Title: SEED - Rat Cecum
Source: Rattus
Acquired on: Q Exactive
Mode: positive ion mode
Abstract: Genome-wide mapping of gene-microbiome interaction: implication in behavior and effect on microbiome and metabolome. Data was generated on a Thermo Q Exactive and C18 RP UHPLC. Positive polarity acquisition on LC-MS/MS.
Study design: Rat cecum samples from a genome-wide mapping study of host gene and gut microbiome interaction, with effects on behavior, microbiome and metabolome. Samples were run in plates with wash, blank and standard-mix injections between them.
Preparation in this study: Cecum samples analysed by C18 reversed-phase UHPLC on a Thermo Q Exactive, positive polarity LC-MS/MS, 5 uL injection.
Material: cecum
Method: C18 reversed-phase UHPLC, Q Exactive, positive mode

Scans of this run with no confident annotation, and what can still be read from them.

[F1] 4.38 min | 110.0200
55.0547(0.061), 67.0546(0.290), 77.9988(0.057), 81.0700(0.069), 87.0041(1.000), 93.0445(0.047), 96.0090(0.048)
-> Probably not a sample metabolite as such: magnesium adduct ion, MgC2H4N3O+. A better scan would help confirm this.

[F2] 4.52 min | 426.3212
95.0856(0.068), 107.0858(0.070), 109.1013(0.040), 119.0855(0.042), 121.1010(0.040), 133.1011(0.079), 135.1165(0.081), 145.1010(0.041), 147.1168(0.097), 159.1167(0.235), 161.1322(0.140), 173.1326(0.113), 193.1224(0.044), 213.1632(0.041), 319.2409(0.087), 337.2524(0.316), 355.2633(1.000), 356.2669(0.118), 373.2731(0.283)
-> Likely Muricholic acid, CC(CCC(=O)O)C1CCC2C3C(O)C(O)C4CC(O)CCC4(C)C3CCC12C (C24H40O5, [M+NH4]+).
Possible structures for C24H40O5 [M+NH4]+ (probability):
- Muricholic acid, CC(CCC(=O)O)C1CCC2C3C(O)C(O)C4CC(O)CCC4(C)C3CCC12C, p=0.73
- CC(CCC(=O)O)C1CCC2C3C(O)CC4CC(O)CCC4(C)C3C(O)CC12C, p=0.05
- other, p=0.22
Annotated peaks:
- 95.0856: C7H11+
- 107.0858: C8H11+
- 109.1013: C8H13+
- 119.0855: C9H11+
- 121.1010: C9H13+
- 133.1011: C10H13+
- 135.1165: C10H15+
- 145.1010: C11H13+
- 147.1168: C11H15+
- 159.1167: C12H15+
- 161.1322: C12H17+
- 173.1326: C13H17+
- 193.1224: C12H17O2+
- 213.1632: C16H21+
- 337.2524: C24H33O+ (H11NO4 lost)
- 355.2633: C24H35O2+ (H9NO3 lost)
- 373.2731: C24H37O3+ (2 H2O + NH3 lost)

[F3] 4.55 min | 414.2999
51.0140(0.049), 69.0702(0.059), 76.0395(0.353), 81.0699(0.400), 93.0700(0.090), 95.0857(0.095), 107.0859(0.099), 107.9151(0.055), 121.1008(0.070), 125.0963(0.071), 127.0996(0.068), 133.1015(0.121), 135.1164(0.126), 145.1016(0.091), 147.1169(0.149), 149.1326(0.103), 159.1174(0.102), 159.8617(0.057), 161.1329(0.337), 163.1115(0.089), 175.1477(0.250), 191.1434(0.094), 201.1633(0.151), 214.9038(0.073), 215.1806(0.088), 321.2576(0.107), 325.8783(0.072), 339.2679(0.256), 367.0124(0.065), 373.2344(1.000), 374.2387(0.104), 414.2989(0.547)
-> Ion formula C26H40NO3+; adduct and structure open.
Annotated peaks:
- 69.0702: C5H9+
- 76.0395: C2H6NO2+
- 81.0699: C6H9+
- 93.0700: C7H9+
- 95.0857: C7H11+
- 107.0859: C8H11+
- 121.1008: C9H13+
- 125.0963: C8H13O+
- 133.1015: C10H13+
- 135.1164: C10H15+
- 145.1016: C11H13+
- 147.1169: C11H15+
- 149.1326: C11H17+
- 159.1174: C12H15+
- 161.1329: C12H17+
- 163.1115: C11H15O+
- 175.1477: C13H19+
- 191.1434: C13H19O+
- 201.1633: C15H21+
- 321.2576: C24H33+ (C2H7NO3 lost)
- 339.2679: C24H35O+ (C2H5NO2 lost)
- 414.2989: precursor

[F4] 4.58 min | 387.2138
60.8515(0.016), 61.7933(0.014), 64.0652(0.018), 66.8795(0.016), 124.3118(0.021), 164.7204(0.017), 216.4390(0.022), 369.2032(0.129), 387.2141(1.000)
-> Ion formula C21H32NaO5+; adduct and structure open. A better scan would help confirm this.
Annotated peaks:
- 369.2032: C21H30NaO4+ (H2O lost)
- 387.2141: precursor

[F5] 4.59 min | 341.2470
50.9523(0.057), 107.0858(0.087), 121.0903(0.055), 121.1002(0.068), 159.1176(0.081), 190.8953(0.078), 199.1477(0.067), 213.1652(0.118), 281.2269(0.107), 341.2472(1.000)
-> Ion formula C23H33O2+; adduct and structure open.
Possible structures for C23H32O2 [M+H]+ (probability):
- CC=C1CCC2C(=C1C)CC1C2CC=C2CC(OC(C)=O)CCC21C, p=0.21
- C#CC1(OC(C)=O)CCC2C3CCC4CC=CCC4(C)C3CCC21C, p=0.20
- C=C1CC2(C)CCC3C(CC=C4CC(OC(C)=O)CCC43C)C2C1=C, p=0.15
- other, p=0.44
Annotated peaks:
- 107.0858: C8H11+
- 121.1002: C9H13+
- 159.1176: C12H15+ (C11H18O2 lost)
- 199.1477: C15H19+ (C8H14O2 lost)
- 281.2269: C21H29+ (C2H4O2 lost)
- 341.2472: precursor

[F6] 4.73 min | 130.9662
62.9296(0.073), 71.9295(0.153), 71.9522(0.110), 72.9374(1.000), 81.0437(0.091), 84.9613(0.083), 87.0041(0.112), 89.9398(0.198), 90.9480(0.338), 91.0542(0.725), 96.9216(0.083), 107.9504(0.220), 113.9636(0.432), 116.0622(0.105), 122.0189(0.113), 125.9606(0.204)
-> Likely inorganic or metal-containing ion.

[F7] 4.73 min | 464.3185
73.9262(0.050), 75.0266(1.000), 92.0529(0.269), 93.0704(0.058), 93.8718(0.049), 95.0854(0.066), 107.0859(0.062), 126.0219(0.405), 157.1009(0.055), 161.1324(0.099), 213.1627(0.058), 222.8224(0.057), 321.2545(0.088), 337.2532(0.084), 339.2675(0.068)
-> Best ion formula, uncertain: C27H46NO3S+.
Possible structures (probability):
- CSCCNC(=O)CCC(C)C1CCC2C3C(O)CC4CC(=O)CCC4(C)C3CCC12C as [M+H]+ (in silico), p=0.11
- CSCCNC(=O)CCC(C)C1CCC2C3C(O)C(O)C4CC(O)CCC4(C)C3CCC12C as [M+H-H2O]+, p=0.04
- other, p=0.85
Annotated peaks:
- 75.0266: C3H7S+
- 92.0529: C3H10NS+
- 93.0704: C7H9+
- 95.0854: C7H11+
- 107.0859: C8H11+
- 126.0219: C2H8NO3S+
- 157.1009: C12H13+
- 161.1324: C12H17+
- 337.2532: C24H33O+ (C3H13NO2S lost)
- 339.2675: C24H35O+ (C3H11NO2S lost)

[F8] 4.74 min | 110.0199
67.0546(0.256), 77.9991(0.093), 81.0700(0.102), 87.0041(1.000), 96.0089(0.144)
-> Probably not a sample metabolite as such: magnesium adduct ion, MgC2H4N3O+. A better scan would help confirm this.

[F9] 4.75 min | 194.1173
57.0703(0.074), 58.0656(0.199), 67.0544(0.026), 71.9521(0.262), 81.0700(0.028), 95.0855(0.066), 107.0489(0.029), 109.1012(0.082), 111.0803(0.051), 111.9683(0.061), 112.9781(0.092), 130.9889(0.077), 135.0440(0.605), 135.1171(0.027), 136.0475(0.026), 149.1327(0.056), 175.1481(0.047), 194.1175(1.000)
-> Likely formula C11H16NO2 ([M]+, ion C11H16NO2+).
Possible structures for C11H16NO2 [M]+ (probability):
- (4-carboxyphenyl)methyl-trimethylazanium, C[N+](C)(C)Cc1ccc(C(=O)O)cc1, p=0.48
- (3-carboxyphenyl)methyl-trimethylazanium, C[N+](C)(C)Cc1cccc(C(=O)O)c1, p=0.03
- other, p=0.49
Annotated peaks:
- 57.0703: C4H9+ (C7H7NO2 lost)
- 58.0656: C3H8N+ (C8H8O2 lost)
- 67.0544: C5H7+ (C6H9NO2 lost)
- 81.0700: C6H9+ (C5H7NO2 lost)
- 95.0855: C7H11+ (C4H5NO2 lost)
- 107.0489: C7H7O+ (C4H9NO lost)
- 109.1012: C8H13+ (C3H3NO2 lost)
- 111.0803: C7H11O+ (C4H5NO lost)
- 135.0440: C8H7O2+ (C3H9N lost)
- 135.1171: C10H15+ (CHNO2 lost)
- 194.1175: precursor

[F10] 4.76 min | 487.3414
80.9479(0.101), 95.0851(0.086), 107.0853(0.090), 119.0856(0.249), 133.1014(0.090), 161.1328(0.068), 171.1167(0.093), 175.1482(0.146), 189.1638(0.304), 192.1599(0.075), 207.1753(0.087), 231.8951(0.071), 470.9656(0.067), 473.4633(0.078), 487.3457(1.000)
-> Low-mass fragments fit 171.1167 C13H15+, 161.1328 C12H17+, 133.1014 C10H13+, 119.0856 C9H11+, 107.0853 C8H11+, 95.0851 C7H11+.

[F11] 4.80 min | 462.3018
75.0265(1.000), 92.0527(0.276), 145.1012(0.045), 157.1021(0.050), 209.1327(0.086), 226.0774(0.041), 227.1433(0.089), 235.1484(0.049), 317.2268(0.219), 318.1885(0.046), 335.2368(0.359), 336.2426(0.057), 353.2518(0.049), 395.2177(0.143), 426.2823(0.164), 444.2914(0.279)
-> [M+H-H2O]+ of C27H45NO4S; best candidate, uncertain: CSCCNC(=O)CCC(C)C1CCC2C3C(=O)CC4CC(O)CCC4(C)C3CC(O)C12C.
Possible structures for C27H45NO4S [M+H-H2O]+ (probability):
- CSCCNC(=O)CCC(C)C1CCC2C3C(=O)CC4CC(O)CCC4(C)C3CC(O)C12C, p=0.58
- other, p=0.42
Annotated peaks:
- 75.0265: C3H7S+
- 92.0527: C3H10NS+
- 145.1012: C11H13+
- 157.1021: C12H13+
- 209.1327: C16H17+
- 227.1433: C16H19O+
- 235.1484: C18H19+
- 317.2268: C24H29+ (C3H15NO3S lost)
- 318.1885: C19H28NOS+ (C8H16O2 lost)
- 335.2368: C24H31O+ (C3H13NO2S lost)
- 353.2518: C21H37O2S+ (C6H7NO lost)
- 426.2823: C27H40NOS+ (2 H2O lost)
- 444.2914: C27H42NO2S+ (H2O lost)

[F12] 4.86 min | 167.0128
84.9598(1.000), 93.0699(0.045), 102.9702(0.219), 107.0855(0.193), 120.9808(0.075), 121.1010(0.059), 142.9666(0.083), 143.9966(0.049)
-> Likely inorganic or metal-containing ion.

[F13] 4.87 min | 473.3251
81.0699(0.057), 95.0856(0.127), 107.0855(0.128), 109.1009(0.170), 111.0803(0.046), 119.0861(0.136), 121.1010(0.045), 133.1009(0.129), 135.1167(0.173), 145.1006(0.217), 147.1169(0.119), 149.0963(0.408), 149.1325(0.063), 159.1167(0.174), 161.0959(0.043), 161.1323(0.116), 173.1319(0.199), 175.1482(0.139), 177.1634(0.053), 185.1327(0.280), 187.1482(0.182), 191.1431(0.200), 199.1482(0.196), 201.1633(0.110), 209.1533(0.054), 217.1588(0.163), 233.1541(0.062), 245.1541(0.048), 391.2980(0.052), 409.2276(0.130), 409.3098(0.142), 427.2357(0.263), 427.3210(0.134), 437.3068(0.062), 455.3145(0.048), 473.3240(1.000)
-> Likely formula C29H44O5 ([M+H]+, ion C29H45O5+). A better scan would help confirm this.
Annotated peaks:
- 81.0699: C6H9+
- 95.0856: C7H11+
- 107.0855: C8H11+
- 109.1009: C8H13+
- 111.0803: C7H11O+
- 119.0861: C9H11+
- 121.1010: C9H13+
- 133.1009: C10H13+
- 135.1167: C10H15+
- 145.1006: C11H13+
- 147.1169: C11H15+
- 149.0963: C10H13O+
- 149.1325: C11H17+
- 159.1167: C12H15+
- 161.0959: C11H13O+
- 161.1323: C12H17+
- 173.1319: C13H17+
- 175.1482: C13H19+
- 177.1634: C13H21+
- 185.1327: C14H17+
- 187.1482: C14H19+
- 191.1431: C13H19O+
- 199.1482: C15H19+
- 201.1633: C15H21+
- 209.1533: C13H21O2+
- 217.1588: C15H21O+
- 233.1541: C15H21O2+
- 245.1541: C16H21O2+
- 391.2980: C28H39O+ (CH6O4 lost)
- 409.3098: C28H41O2+ (CH2O2 + H2O lost)
- 427.3210: C28H43O3+ (CH2O2 lost)
- 437.3068: C29H41O3+ (2 H2O lost)
- 455.3145: C29H43O4+ (H2O lost)
- 473.3240: precursor

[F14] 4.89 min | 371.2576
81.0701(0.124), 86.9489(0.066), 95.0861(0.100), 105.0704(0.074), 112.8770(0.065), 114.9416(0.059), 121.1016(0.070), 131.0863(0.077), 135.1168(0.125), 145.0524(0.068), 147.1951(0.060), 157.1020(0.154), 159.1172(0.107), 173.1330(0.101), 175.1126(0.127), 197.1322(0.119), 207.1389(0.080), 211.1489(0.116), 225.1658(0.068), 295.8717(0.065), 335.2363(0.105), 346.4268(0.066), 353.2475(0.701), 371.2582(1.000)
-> [M+H-2H2O]+ of C24H38O5; best candidate, uncertain: CC(CCC(=O)O)C1CCC2C3C(=O)C(O)C4CC(O)CCC4(C)C3CCC12C.
Possible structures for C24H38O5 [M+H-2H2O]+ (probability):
- CC(CCC(=O)O)C1CCC2C3C(=O)C(O)C4CC(O)CCC4(C)C3CCC12C, p=0.61
- other, p=0.39
Annotated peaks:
- 81.0701: C6H9+
- 95.0861: C7H11+
- 105.0704: C8H9+
- 121.1016: C9H13+
- 131.0863: C10H11+
- 135.1168: C10H15+
- 157.1020: C12H13+
- 159.1172: C12H15+
- 173.1330: C13H17+ (C11H18O3 lost)
- 175.1126: C12H15O+ (C12H20O2 lost)
- 197.1322: C15H17+ (C9H18O3 lost)
- 207.1389: C13H19O2+ (C11H16O lost)
- 211.1489: C16H19+ (C8H16O3 lost)
- 335.2363: C24H31O+ (2 H2O lost)
- 353.2475: C24H33O2+ (H2O lost)
- 371.2582: precursor

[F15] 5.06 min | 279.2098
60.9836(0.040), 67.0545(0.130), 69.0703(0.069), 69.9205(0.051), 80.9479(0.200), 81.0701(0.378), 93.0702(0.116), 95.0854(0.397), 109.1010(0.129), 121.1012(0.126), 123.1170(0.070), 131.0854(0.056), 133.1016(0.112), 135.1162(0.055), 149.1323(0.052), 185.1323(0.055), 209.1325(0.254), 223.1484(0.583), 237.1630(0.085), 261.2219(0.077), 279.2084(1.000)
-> Formula candidates: C21H27+, score 0.46. Neutral losses: C3H6 to 237.1630, C4H8 to 223.1484. Low-mass fragments fit 149.1323 C11H17+, 135.1162 C10H15+, 133.1016 C10H13+, 131.0854 C10H11+, 123.1170 C9H15+, 121.1012 C9H13+, 109.1010 C8H13+, 95.0854 C7H11+, 93.0702 C7H9+, 81.0701 C6H9+, 69.0703 C5H9+, 67.0545 C5H7+.
